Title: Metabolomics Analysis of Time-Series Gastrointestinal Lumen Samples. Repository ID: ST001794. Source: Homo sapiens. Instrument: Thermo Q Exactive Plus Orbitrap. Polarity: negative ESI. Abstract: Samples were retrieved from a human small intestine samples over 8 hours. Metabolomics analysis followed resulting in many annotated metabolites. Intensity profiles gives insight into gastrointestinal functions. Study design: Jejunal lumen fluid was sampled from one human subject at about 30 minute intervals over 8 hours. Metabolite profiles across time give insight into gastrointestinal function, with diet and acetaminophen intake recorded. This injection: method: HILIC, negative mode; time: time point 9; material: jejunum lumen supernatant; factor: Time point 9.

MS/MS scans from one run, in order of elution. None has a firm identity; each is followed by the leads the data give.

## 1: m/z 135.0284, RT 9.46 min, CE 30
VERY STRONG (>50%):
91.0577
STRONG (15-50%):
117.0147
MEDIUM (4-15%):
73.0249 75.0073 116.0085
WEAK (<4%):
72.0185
Best ion formula, uncertain: C4H7O5-. A better scan would help confirm this. Some main peaks are unassigned, so the spectrum may be mixed. The spectrum may be mixed.

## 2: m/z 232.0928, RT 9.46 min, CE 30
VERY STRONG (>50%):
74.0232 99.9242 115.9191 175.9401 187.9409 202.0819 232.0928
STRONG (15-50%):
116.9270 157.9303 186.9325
C8H14N3O5-; most likely C8H15N3O5 as [M-H]-. No structure assigned. Some main peaks are unassigned, so the spectrum may be mixed. The spectrum may be mixed.

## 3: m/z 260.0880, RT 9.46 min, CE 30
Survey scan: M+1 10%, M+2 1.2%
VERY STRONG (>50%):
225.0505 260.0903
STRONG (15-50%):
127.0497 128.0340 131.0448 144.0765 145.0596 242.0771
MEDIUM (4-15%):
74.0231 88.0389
Precursor loses H2O to 242.0771, H2O + NH3 to 225.0505, C5H7NO3 to 131.0448. Tentative formulas, best first: C9H14N3O6- (score 0.88, explains 80%); C7H19NO7P- (score 0.11, explains 44%). If right, neutral C9H15N3O6, [M-H]-. Under C9H14N3O6-: assigned ions: 242.0771 C9H12N3O5-, 225.0505 C9H9N2O5-, 145.0596 C5H9N2O3-, 144.0765 C5H10N3O2-, 131.0448 C4H7N2O3-, 128.0340 C5H6NO3-, 127.0497 C5H7N2O2-, 88.0389 C3H6NO2-, 74.0231 C2H4NO2-. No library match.

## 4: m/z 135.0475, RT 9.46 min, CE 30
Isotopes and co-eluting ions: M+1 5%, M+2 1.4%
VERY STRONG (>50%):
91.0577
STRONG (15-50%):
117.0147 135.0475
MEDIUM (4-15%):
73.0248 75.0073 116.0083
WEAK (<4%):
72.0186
Precursor loses CO2 to 91.0577. Tentative formulas, best first: C5H11O2S- (score 0.09, explains 35%). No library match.

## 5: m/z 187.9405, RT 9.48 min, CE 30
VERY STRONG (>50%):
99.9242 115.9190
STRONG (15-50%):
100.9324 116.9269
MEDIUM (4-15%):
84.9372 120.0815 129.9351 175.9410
Likely inorganic or metal-containing ion.

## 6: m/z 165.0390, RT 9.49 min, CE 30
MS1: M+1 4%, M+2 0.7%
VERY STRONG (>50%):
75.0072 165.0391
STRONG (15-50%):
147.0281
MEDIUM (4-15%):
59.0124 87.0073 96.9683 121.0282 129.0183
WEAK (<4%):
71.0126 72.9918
[M-H]- of C5H10O6, probably Xylonic acid, O=C(O)C(O)C(O)C(O)CO. Likely class: Organooxygen compounds.
Structure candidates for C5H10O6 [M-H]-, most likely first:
- 0.78 Xylonic acid, O=C(O)C(O)C(O)C(O)CO
- 0.22 not listed
Annotated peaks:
- m/z 165.0391 precursor
- m/z 147.0281 C5H7O5- (loss of H2O)
- m/z 129.0183 C5H5O4- (loss of 2 H2O)
- m/z 87.0073 C3H3O3- (loss of C2H6O3)
- m/z 75.0072 C2H3O3- (loss of C3H6O3)
- m/z 59.0124 C2H3O2- acetate or sugar cross-ring ion

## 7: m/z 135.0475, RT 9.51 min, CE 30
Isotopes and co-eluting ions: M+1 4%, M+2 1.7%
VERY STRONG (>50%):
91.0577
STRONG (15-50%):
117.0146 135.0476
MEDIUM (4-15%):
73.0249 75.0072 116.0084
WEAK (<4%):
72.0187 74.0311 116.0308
Precursor loses CO2 to 91.0577. Tentative formulas, best first: C5H11O2S- (score 0.11, explains 33%). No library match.

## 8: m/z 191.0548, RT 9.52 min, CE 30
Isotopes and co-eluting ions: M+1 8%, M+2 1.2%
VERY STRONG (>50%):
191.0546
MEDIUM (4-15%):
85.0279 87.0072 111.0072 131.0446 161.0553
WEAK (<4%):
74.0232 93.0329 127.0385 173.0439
Ion formula C7H11O6-; adduct and structure open. May be an in-source fragment.
Annotated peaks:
- m/z 191.0546 precursor
- m/z 173.0439 C7H9O5- (loss of H2O)
- m/z 127.0385 C6H7O3- (loss of CH2O2 + H2O)
- m/z 111.0072 C5H3O3- (loss of C2H8O3)
- m/z 93.0329 C6H5O- (loss of CH6O5)
- m/z 87.0072 C3H3O3-
- m/z 85.0279 C4H5O2-

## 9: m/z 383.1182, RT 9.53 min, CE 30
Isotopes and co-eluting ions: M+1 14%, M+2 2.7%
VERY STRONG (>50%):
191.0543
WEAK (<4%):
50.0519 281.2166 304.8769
Best ion formula, uncertain: C14H23O12-. A better scan would help confirm this.
Annotated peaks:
- m/z 191.0543 C7H11O6-

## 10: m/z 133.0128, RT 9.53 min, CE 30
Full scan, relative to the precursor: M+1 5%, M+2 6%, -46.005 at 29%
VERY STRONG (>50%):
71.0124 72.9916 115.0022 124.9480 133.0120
Ion formula C4H5O5-; adduct and structure open. A better scan would help confirm this.
Annotated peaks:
- m/z 133.0120 precursor
- m/z 115.0022 C4H3O4- (loss of H2O)
- m/z 72.9916 C2HO3- (loss of C2H4O2)
- m/z 71.0124 C3H3O2- (loss of CH2O3)

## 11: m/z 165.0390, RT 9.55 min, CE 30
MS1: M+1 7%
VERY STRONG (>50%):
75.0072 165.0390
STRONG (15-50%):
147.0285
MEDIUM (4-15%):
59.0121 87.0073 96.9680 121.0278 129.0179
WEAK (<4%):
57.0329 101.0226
[M-H]- of C5H10O6, probably Xylonic acid, O=C(O)C(O)C(O)C(O)CO. Likely class: Organooxygen compounds.
Structure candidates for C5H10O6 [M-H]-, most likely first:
- 0.79 Xylonic acid, O=C(O)C(O)C(O)C(O)CO
- 0.21 not listed
Annotated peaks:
- m/z 165.0390 precursor
- m/z 147.0285 C5H7O5- (loss of H2O)
- m/z 129.0179 C5H5O4- (loss of 2 H2O)
- m/z 87.0073 C3H3O3- (loss of C2H6O3)
- m/z 75.0072 C2H3O3- (loss of C3H6O3)
- m/z 57.0329 C3H5O-

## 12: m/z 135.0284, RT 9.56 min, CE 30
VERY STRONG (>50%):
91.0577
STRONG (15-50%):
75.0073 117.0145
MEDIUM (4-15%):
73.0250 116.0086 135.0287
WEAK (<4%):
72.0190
Small ions: 75.0073 C2H3O3-. No confident formula. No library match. The spectrum may be mixed.

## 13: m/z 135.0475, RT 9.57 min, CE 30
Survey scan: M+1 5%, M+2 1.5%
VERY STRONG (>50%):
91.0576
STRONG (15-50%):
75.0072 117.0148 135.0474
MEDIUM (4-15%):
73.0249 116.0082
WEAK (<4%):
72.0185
Precursor loses CO2 to 91.0576. Tentative formulas, best first: C5H11O2S- (score 0.09, explains 33%). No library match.

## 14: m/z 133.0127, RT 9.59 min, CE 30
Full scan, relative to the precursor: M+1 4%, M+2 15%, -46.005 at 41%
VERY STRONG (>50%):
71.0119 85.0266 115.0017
Ion formula C4H5O5-; adduct and structure open. A better scan would help confirm this.

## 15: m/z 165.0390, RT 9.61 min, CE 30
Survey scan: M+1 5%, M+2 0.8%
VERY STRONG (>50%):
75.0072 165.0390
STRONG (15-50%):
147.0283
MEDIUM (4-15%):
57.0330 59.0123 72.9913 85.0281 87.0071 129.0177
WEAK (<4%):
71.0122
[M-H]- of C5H10O6, probably Xylonic acid, O=C(O)C(O)C(O)C(O)CO. Likely class: Organooxygen compounds.
Structure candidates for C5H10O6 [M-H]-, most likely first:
- 0.79 Xylonic acid, O=C(O)C(O)C(O)C(O)CO
- 0.21 not listed
Annotated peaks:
- m/z 165.0390 precursor
- m/z 147.0283 C5H7O5- (loss of H2O)
- m/z 129.0177 C5H5O4- (loss of 2 H2O)
- m/z 87.0071 C3H3O3- (loss of C2H6O3)
- m/z 85.0281 C4H5O2- (loss of CH4O4)
- m/z 75.0072 C2H3O3- (loss of C3H6O3)
- m/z 72.9913 C2HO3- (loss of C3H8O3)
- m/z 59.0123 C2H3O2- acetate or sugar cross-ring ion
- m/z 57.0330 C3H5O-

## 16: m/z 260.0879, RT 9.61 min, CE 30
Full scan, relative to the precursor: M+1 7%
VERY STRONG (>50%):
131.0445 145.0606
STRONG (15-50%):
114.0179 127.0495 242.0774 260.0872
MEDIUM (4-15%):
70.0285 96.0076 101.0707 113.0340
C9H14N3O6-; most likely C9H15N3O6 as [M-H]-. No structure assigned.
Structure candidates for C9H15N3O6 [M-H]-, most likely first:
- 0.29 aspartylglutamine, NC(=O)CCC(NC(=O)C(N)CC(=O)O)C(=O)O
- 0.13 glu-asn, NC(=O)CC(NC(=O)C(N)CCC(=O)O)C(=O)O
- 0.58 not listed
Annotated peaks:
- m/z 260.0872 precursor
- m/z 242.0774 C9H12N3O5- (loss of H2O)
- m/z 145.0606 C5H9N2O3-
- m/z 131.0445 C4H7N2O3-
- m/z 127.0495 C5H7N2O2-
- m/z 114.0179 C4H4NO3-
- m/z 113.0340 C4H5N2O2-
- m/z 101.0707 C4H9N2O-
- m/z 96.0076 C4H2NO2-
- m/z 70.0285 C3H4NO-

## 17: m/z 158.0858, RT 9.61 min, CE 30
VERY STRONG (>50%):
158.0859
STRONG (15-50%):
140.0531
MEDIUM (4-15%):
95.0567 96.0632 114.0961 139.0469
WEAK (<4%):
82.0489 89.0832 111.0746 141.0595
Precursor loses NH3 to 141.0595, CO2 to 114.0961. No confident formula. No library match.

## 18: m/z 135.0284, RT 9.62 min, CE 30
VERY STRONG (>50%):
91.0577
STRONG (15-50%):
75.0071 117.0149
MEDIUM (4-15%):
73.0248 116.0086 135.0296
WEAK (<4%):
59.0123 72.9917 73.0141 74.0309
Small ions: 75.0071 C2H3O3-. No confident formula. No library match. The spectrum may be mixed.

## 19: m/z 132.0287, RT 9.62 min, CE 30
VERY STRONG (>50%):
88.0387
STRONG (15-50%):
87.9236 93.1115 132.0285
C4H6NO4-; most likely C4H7NO4 as [M-H]-. No structure assigned.
Structure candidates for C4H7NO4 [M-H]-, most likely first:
- 0.07 Aspartic acid, NC(CC(=O)O)C(=O)O
- 0.03 Iminodiacetic acid, O=C(O)CNCC(=O)O
- 0.90 not listed
Annotated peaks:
- m/z 132.0285 precursor
- m/z 88.0387 C3H6NO2- (loss of CO2)

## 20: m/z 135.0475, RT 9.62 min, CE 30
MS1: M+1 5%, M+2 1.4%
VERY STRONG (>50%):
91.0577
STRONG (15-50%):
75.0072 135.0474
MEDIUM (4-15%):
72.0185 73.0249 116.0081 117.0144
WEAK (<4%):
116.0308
Precursor loses CO2 to 91.0577. No confident formula. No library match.

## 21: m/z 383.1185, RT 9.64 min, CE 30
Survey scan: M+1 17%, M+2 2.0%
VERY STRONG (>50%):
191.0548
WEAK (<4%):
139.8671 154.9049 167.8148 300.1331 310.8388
Best ion formula, uncertain: C14H23O12-. A better scan would help confirm this.
Annotated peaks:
- m/z 191.0548 C7H11O6-

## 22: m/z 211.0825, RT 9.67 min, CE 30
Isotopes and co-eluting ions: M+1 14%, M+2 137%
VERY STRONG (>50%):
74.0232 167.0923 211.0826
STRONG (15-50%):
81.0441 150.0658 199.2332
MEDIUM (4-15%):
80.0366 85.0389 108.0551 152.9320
Tentatively Histidylglycine, NC(Cc1c[nH]cn1)C(=O)NCC(=O)O or a related isomer (C8H12N4O3, [M-H]-). Likely class: Carboxylic acids and derivatives.
Structure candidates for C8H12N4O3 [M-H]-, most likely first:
- 0.68 Histidylglycine, NC(Cc1c[nH]cn1)C(=O)NCC(=O)O
- 0.32 not listed
Annotated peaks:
- m/z 211.0826 precursor
- m/z 167.0923 C7H11N4O- (loss of CO2)
- m/z 150.0658 C7H8N3O- (loss of CH3NO2)
- m/z 108.0551 C5H6N3-
- m/z 85.0389 C3H5N2O-
- m/z 81.0441 C4H5N2-
- m/z 74.0232 C2H4NO2-

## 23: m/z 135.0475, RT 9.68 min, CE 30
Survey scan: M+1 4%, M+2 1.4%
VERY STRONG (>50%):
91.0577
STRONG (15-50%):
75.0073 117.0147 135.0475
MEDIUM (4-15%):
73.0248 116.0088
Precursor loses CO2 to 91.0577. No confident formula. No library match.

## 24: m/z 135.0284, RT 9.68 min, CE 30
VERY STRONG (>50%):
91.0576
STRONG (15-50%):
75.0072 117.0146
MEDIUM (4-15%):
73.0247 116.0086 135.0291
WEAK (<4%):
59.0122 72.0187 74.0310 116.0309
Best ion formula, uncertain: C4H7O5-. A better scan would help confirm this. Some main peaks are unassigned, so the spectrum may be mixed. The spectrum may be mixed.

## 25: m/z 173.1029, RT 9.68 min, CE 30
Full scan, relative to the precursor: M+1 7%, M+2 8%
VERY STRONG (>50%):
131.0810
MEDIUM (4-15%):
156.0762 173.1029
[M-H]- of C6H14N4O2; best candidate, uncertain: Arginine, NC(N)=NCCCC(N)C(=O)O.
Structure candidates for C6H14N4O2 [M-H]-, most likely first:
- 0.64 Arginine, NC(N)=NCCCC(N)C(=O)O
- 0.36 not listed
Annotated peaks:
- m/z 173.1029 precursor
- m/z 156.0762 C6H10N3O2- (loss of NH3)
- m/z 131.0810 C5H11N2O2- (loss of CH2N2)

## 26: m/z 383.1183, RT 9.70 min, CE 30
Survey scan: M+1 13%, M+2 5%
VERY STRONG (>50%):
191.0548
Best ion formula, uncertain: C14H23O12-.
Annotated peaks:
- m/z 191.0548 C7H11O6-

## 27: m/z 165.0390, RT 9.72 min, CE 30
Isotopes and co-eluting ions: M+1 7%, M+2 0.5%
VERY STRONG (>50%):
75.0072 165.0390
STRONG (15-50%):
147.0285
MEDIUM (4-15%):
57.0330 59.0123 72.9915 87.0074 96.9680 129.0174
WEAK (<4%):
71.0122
[M-H]- of C5H10O6, probably Xylonic acid, O=C(O)C(O)C(O)C(O)CO.
Structure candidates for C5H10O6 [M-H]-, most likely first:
- 0.79 Xylonic acid, O=C(O)C(O)C(O)C(O)CO
- 0.21 not listed
Annotated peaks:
- m/z 165.0390 precursor
- m/z 147.0285 C5H7O5- (loss of H2O)
- m/z 129.0174 C5H5O4- (loss of 2 H2O)
- m/z 87.0074 C3H3O3- (loss of C2H6O3)
- m/z 75.0072 C2H3O3- (loss of C3H6O3)
- m/z 72.9915 C2HO3- (loss of C3H8O3)
- m/z 59.0123 C2H3O2- acetate or sugar cross-ring ion
- m/z 57.0330 C3H5O-

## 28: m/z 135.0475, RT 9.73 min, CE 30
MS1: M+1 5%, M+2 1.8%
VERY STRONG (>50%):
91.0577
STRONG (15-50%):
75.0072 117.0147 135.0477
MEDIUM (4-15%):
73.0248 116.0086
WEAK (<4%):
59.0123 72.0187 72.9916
Precursor loses CO2 to 91.0577. No confident formula. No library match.

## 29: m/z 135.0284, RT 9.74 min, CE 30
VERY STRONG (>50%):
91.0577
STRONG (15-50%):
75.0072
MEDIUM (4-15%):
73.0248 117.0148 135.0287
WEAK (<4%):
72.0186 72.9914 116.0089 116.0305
Best ion formula, uncertain: C4H7O5-. A better scan would help confirm this. The spectrum may be mixed.

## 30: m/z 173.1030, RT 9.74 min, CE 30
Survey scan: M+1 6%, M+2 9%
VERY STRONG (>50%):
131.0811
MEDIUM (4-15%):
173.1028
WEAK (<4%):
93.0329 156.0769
[M-H]- of C6H14N4O2; best candidate, uncertain: Arginine, NC(N)=NCCCC(N)C(=O)O. Likely class: Carboxylic acids and derivatives.
Structure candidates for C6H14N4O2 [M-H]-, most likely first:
- 0.65 Arginine, NC(N)=NCCCC(N)C(=O)O
- 0.35 not listed
Annotated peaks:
- m/z 173.1028 precursor
- m/z 131.0811 C5H11N2O2- (loss of CH2N2)

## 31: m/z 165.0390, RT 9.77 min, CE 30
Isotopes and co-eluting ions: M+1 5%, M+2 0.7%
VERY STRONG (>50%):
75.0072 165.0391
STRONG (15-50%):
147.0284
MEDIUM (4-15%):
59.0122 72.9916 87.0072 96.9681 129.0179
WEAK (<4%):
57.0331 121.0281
[M-H]- of C5H10O6, probably Xylonic acid, O=C(O)C(O)C(O)C(O)CO.
Structure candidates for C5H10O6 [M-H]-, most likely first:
- 0.79 Xylonic acid, O=C(O)C(O)C(O)C(O)CO
- 0.21 not listed
Annotated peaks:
- m/z 165.0391 precursor
- m/z 147.0284 C5H7O5- (loss of H2O)
- m/z 129.0179 C5H5O4- (loss of 2 H2O)
- m/z 87.0072 C3H3O3- (loss of C2H6O3)
- m/z 75.0072 C2H3O3- (loss of C3H6O3)
- m/z 72.9916 C2HO3- (loss of C3H8O3)

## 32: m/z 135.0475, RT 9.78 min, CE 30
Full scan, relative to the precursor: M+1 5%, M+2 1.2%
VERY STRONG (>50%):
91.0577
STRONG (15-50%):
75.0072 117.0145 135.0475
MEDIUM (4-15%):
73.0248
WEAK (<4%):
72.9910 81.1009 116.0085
Precursor loses CO2 to 91.0577. No confident formula. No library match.

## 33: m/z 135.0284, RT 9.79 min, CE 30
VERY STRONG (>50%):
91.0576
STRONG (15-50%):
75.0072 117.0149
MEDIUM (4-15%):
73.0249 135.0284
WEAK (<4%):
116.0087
Best ion formula, uncertain: C4H7O5-. A better scan would help confirm this. The spectrum may be mixed.

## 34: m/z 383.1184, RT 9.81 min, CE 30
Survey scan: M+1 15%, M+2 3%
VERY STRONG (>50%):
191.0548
Best ion formula, uncertain: C14H23O12-. A better scan would help confirm this.
Annotated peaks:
- m/z 191.0548 C7H11O6-
